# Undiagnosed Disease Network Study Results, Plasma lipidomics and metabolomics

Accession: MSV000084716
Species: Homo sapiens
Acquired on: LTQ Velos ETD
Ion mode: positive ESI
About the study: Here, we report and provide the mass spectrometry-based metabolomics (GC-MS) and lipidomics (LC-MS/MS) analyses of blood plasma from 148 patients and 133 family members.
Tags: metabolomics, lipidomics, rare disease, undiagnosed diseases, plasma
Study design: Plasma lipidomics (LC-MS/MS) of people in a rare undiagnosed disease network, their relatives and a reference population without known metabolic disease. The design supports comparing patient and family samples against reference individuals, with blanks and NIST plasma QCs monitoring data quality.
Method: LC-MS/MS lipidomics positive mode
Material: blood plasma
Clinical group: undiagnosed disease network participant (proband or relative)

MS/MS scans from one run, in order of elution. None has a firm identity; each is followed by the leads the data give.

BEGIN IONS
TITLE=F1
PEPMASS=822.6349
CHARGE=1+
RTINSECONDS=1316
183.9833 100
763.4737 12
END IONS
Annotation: Tentative composition C48H89NO7P+. A better scan would help confirm this. Much of the strong signal is not assigned to this ion.

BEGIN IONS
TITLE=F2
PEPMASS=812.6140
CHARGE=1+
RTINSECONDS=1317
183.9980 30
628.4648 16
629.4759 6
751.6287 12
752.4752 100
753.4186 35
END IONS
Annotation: Ion formula C46H87NO8P+; adduct and structure open. A better scan would help confirm this. Much of the strong signal is not assigned to this ion.

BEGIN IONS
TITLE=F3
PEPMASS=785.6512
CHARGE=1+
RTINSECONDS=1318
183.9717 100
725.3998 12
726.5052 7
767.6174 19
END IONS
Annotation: Tentative composition C45H90N2O6P+. Much of the strong signal is not assigned to this ion.

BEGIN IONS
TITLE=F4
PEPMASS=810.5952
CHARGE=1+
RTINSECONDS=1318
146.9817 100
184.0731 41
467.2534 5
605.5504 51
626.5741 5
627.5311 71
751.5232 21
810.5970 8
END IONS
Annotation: Ion formula C44H86NNaO8P+; adduct and structure open. A better scan would help confirm this. (p = 0.92).
Peak assignments: 810.5970: C44H86NNaO8P+ precursor | 751.5232: C41H77NaO8P+ loss of C3H9N | 627.5311: C39H72NaO4+ | 605.5504: C39H73O4+ | 467.2534: C23H41NaO6P+ | 146.9817: C2H5NaO4P+

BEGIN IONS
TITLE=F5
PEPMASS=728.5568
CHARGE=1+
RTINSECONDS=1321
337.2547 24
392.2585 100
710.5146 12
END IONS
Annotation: Tentative composition C41H79NO7P+. Likely class: Glycerophospholipids. A better scan would help confirm this. (p = 0.79).
Peak assignments: 392.2585: C26H34NO2+

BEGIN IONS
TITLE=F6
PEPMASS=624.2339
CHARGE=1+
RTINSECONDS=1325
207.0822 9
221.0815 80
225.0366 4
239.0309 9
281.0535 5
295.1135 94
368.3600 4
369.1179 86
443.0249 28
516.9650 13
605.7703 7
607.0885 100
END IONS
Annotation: Reads as siloxane background ion. A better scan would help confirm this. (p = 0.93)

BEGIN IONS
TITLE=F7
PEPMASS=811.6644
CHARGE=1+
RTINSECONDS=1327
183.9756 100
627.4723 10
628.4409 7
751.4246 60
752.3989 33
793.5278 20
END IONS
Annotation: Tentative composition C47H92N2O6P+. A better scan would help confirm this. Much of the strong signal is not assigned to this ion.

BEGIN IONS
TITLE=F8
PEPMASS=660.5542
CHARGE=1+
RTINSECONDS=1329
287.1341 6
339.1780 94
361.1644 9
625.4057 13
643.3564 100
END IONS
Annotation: Ion formula C41H74NO5+; adduct and structure open. A better scan would help confirm this. Much of the strong signal is not assigned to this ion.

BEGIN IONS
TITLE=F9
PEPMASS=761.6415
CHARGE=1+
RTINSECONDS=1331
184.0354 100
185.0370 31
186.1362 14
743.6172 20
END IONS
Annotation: Tentative composition C43H88N2O6P+. The selected precursor is its M+2 isotope peak.

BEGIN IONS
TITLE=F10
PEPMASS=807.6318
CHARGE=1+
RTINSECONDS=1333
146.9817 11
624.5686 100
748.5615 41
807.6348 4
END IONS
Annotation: Tentatively the lipid SM 40:2;O2 (C45H89N2O6P, [M+Na]+). (p = 0.51).
Peak assignments: 807.6348: C45H89N2NaO6P+ precursor | 748.5615: C42H80NNaO6P+ loss of C3H9N | 146.9817: C2H5NaO4P+

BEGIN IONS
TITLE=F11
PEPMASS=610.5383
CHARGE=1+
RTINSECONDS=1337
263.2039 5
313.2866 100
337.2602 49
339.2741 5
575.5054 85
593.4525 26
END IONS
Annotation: Tentative composition C37H72NO5+.

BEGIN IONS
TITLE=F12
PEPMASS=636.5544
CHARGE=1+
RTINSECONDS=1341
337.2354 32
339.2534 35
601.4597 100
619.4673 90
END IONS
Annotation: Tentative composition C39H74NO5+. A better scan would help confirm this. Much of the strong signal is not assigned to this ion.

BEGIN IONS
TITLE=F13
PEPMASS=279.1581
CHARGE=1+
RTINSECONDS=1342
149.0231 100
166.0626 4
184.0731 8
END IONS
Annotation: [M+H]+ of C16H22O4; a weak lead is Dibutyl phthalate, CCCCOC(=O)c1ccccc1C(=O)OCCCC or something close to it. Likely class: Benzene and substituted derivatives. (p = 0.51).
Peak assignments: 149.0231: C8H5O3+
Structure candidates for C16H22O4 [M+H]+, most likely first: Dibutyl phthalate, CCCCOC(=O)c1ccccc1C(=O)OCCCC (0.51) | Diisobutyl phthalate, CC(C)COC(=O)c1ccccc1C(=O)OCC(C)C (0.07) | MEHP, CCCCC(CC)COC(=O)c1ccccc1C(=O)O (0.05) | something else (0.37)

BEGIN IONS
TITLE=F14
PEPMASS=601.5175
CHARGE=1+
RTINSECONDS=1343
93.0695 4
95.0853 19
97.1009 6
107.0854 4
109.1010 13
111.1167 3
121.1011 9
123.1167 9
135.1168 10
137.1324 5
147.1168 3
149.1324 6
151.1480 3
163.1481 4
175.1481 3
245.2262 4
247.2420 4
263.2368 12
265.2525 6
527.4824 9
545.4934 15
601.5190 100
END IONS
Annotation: Tentative composition C39H69O4+. (p = 0.85).
Peak assignments: 601.5190: C39H69O4+ precursor | 545.4934: C36H65O3+ loss of C3H4O | 527.4824: C36H63O2+ loss of C3H6O2 | 265.2525: C18H33O+ | 263.2368: C18H31O+ | 247.2420: C18H31+ | 245.2262: C18H29+ | 175.1481: C13H19+ | 163.1481: C12H19+ | 151.1480: C11H19+ | 149.1324: C11H17+ | 147.1168: C11H15+ | 137.1324: C10H17+ | 135.1168: C10H15+ | 123.1167: C9H15+ | 121.1011: C9H13+ | 111.1167: C8H15+ | 109.1010: C8H13+ | 107.0854: C8H11+ | 97.1009: C7H13+ | 95.0853: C7H11+ | 93.0695: C7H9+

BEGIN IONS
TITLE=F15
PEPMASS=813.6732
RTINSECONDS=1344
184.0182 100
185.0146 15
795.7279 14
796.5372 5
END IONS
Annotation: Tentatively the lipid SM 42:3;O2 (C47H91N2O6P, [M+H]+). The selected precursor is its M+2 isotope peak. (p = 0.50)
